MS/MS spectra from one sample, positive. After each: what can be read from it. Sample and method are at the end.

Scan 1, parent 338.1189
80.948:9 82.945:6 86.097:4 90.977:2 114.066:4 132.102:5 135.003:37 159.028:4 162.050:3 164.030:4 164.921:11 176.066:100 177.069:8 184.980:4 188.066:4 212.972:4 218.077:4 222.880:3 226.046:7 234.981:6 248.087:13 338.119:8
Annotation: Losses from the precursor: C6H10O5 to 176.066. Fragments with one fitting formula: 132.102 C6H14NO2+. RT 0.4 min.

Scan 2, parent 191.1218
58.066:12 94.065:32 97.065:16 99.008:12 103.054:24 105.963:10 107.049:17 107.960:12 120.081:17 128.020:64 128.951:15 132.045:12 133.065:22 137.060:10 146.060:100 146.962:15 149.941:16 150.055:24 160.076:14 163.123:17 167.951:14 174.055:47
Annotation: Fragments with one fitting formula: 58.066 C3H8N+. RT 0.5 min.

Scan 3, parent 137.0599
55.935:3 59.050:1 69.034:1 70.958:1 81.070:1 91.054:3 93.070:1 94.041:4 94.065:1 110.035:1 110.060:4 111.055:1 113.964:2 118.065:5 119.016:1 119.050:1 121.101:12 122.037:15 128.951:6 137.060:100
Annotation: Ion formula C8H9O2+; adduct and structure open. RT 0.5 min.

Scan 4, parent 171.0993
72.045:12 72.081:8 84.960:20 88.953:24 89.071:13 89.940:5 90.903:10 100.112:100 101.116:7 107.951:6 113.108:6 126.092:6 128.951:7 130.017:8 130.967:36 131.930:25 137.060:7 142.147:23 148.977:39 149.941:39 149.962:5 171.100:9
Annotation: Fragments with one fitting formula: 126.092 C7H12NO+, 113.108 C6H13N2+. RT 0.6 min.

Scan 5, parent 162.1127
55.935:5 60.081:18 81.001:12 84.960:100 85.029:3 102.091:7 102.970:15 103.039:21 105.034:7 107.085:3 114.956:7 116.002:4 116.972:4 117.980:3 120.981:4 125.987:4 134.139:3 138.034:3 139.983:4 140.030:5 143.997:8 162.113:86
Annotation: Ion formula C7H16NO3+; adduct and structure open. RT 0.6 min.

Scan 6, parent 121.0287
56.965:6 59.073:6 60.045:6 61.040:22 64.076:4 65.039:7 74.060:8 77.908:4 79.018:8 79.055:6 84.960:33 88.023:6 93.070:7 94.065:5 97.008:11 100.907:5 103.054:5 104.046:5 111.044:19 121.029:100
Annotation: Ion formula C7H5O2+; adduct and structure open. Possibly formed in the source. RT 0.8 min.

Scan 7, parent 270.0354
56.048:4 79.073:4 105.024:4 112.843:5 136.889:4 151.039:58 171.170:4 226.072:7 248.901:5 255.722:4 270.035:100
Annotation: Candidate ion formulas, none certain: C12H13ClNO2S+ 0.24. RT 1.3 min.

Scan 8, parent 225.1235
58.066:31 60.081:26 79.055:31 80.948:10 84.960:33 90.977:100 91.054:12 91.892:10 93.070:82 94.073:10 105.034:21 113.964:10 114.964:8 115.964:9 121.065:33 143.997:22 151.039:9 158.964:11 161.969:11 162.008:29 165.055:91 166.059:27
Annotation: Best ion formula, uncertain: C11H17N2O3+. Another ion of the same compound would help confirm this. RT 1.9 min.
Peaks:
- 165.055 C9H9O3+ (C2H8N2 lost)
- 151.039 C8H7O3+ (C3H10N2 lost)
- 121.065 C8H9O+ (C3H8N2O2 lost)
- 105.034 C7H5O+ (C4H12N2O2 lost)
- 93.070 C7H9+ (C4H8N2O3 lost)
- 91.054 C7H7+ (C4H10N2O3 lost)
- 79.055 C6H7+ (C5H10N2O3 lost)
- 60.081 C3H10N+ (C8H7NO3 lost)
- 58.066 C3H8N+ (C8H9NO3 lost)

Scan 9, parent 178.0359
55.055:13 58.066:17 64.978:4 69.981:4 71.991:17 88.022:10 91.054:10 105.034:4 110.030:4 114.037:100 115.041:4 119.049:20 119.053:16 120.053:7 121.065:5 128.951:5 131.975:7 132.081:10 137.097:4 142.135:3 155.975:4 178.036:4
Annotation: [M+H]+ of C6H11NOS2, probably sulforaphane, C[S+]([O-])CCCCN=C=S. Likely class: Sulfoxides. A better scan would help confirm this. RT 2.7 min.
Peaks:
- 178.036 precursor
- 119.053 C5H11OS+ from *CCCC[S+](C)[O-]
- 114.037 C5H8NS+ from *CCCCN=C=S
- 88.022 C3H6NS+ (C3H6OS lost)
- 71.991 C2H2NS+ (C4H10OS lost)
- 58.066 C3H8N+ (C3H4OS2 lost)
- 55.055 C4H7+ (C2H5NOS2 lost)
Ranked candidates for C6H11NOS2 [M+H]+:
- sulforaphane, C[S+]([O-])CCCCN=C=S 85%
- other 15%

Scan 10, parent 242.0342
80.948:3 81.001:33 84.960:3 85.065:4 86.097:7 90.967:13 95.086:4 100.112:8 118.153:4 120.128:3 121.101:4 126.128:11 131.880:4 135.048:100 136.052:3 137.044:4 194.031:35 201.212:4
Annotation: [M+H]+ of C7H15NO2S3; best candidate, uncertain: methyl N-(4-methylsulfonylbutyl)carbamodithioate, CSC(=S)NCCCCS(C)(=O)=O. Likely class: Sulfonyls. RT 3.0 min.
Peaks:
- 194.031 C6H12NO2S2+ (CH4S lost)
- 135.048 C5H11O2S+ (C2H5NS2 lost)
- 100.112 C6H14N+ (CH2O2S3 lost)
- 95.086 C7H11+ (H5NO2S3 lost)
- 90.967 C2H3S2+ (C5H13NO2S lost)
- 86.097 C5H12N+ (C2H4O2S3 lost)
- 81.001 CH5O2S+ (C6H11NS2 lost)
Ranked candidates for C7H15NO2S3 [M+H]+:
- methyl N-(4-methylsulfonylbutyl)carbamodithioate, CSC(=S)NCCCCS(C)(=O)=O 70%
- other 30%

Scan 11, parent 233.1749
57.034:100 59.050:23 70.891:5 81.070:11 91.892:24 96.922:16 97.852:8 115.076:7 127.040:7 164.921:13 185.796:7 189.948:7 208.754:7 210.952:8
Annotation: Ion formula C12H25O4+; adduct and structure open. A better scan would help confirm this. RT 3.4 min.
Peaks:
- 115.076 C6H11O2+ (C6H14O2 lost)
- 81.070 C6H9+ (C6H16O4 lost)
- 59.050 C3H7O+ (C9H18O3 lost)
- 57.034 C3H5O+ (C9H20O3 lost)

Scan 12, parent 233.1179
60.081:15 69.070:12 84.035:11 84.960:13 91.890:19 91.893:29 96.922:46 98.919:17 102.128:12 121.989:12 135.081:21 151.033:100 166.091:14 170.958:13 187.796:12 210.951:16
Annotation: Fragments with one fitting formula: 135.081 C9H11O+, 102.128 C6H16N+, 69.070 C5H9+, 60.081 C3H10N+. RT 3.7 min.

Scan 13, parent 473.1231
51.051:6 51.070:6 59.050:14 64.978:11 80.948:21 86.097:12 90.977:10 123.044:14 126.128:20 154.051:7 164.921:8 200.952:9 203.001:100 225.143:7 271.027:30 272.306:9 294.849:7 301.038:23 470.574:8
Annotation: Fragments with one fitting formula: 126.128 C8H16N+, 123.044 C7H7O2+, 86.097 C5H12N+, 59.050 C3H7O+. Candidate ion formulas, none certain: C19H25N2O10S+ 0.33. RT 3.9 min.

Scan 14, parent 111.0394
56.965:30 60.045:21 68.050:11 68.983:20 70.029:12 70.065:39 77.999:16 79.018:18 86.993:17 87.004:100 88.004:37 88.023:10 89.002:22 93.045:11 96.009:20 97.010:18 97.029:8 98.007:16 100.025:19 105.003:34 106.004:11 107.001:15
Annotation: Fragments with one fitting formula: 60.045 C2H6NO+. RT 4.1 min.

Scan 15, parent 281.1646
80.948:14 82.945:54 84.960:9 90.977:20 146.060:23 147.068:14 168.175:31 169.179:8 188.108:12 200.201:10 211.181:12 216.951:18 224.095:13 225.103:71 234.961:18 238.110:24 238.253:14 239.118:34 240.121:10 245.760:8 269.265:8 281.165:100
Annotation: Losses from the precursor: C3H6 to 239.118, C4H8 to 225.103. Fragments with one fitting formula: 168.175 C11H22N+. RT 4.5 min.

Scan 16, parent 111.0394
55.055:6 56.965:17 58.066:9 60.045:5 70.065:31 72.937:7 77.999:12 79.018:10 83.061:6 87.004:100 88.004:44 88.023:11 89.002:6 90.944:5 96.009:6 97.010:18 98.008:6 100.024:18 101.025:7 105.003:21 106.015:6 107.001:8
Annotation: No annotation. RT 4.5 min.

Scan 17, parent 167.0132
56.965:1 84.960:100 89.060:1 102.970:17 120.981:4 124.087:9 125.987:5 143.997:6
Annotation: Reads as inorganic or metal-containing ion. RT 5.9 min.

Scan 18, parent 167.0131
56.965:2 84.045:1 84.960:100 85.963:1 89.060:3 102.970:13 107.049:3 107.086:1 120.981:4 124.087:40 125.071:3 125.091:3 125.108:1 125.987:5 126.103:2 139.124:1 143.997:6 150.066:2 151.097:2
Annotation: Probably not a sample metabolite as such: calcium adduct ion, CaC5H7N2O2+. RT 6.4 min.

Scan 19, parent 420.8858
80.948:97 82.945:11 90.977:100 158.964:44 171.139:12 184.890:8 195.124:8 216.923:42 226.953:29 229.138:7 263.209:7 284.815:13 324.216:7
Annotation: Reads as inorganic or metal-containing ion. RT 6.9 min.

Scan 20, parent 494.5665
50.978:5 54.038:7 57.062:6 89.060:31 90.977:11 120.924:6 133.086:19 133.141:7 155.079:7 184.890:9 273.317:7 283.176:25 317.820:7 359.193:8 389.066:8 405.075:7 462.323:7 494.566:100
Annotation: Fragments with one fitting formula: 133.086 C6H13O3+, 89.060 C4H9O2+. Often a marker: 133.086 (polyethylene glycol unit), 89.060 (polyethylene glycol unit); isomers are possible. RT 7.0 min.

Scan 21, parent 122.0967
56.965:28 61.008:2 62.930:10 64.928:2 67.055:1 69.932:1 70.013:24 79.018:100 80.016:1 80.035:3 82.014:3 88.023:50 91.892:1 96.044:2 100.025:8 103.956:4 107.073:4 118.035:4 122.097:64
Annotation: Best ion formula, uncertain: C8H12N+. A better scan would help confirm this. Much of the strong signal is not assigned to this ion. RT 8.7 min.

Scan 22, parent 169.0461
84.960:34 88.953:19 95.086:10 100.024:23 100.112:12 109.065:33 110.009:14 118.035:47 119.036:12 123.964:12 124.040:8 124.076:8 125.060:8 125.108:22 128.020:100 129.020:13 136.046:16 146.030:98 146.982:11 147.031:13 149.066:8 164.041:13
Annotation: Not annotated. RT 9.0 min.

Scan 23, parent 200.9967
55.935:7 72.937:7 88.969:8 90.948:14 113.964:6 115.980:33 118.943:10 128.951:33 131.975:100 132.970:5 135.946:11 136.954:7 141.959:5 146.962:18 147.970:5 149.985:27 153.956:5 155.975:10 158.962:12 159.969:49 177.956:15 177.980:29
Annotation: Reads as inorganic or metal-containing ion. RT 9.3 min.

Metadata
Organism or sample type: Homo sapiens
MS platform: Q Exactive
Sample: material: serum
Title: U19 T1000 Serum Untargeted Metabolomics
